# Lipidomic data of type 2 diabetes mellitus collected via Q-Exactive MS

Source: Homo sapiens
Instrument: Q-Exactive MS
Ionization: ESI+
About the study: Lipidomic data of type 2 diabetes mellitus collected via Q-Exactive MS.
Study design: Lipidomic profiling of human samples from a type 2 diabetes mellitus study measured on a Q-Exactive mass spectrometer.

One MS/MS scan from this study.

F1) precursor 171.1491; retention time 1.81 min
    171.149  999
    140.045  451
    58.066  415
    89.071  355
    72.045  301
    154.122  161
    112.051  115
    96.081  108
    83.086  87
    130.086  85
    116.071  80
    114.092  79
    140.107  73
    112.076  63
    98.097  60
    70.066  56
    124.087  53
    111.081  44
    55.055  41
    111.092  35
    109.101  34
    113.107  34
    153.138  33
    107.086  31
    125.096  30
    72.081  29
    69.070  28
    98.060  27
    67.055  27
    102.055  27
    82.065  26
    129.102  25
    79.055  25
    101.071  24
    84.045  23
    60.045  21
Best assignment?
Neutral losses: NH3 to 154.122, CH5N to 140.107, C3H9N to 112.076. C9H19N2O+; most likely C9H18N2O as [M+H]+. No structure assigned. (p = 0.82).
Chance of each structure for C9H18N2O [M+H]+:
- 6-amino-N-cyclopropylhexanamide, NCCCCCC(=O)NC1CC1 0.45
- 6-amino-N-prop-2-enylhexanamide, C=CCNC(=O)CCCCCN 0.03
- other 0.52
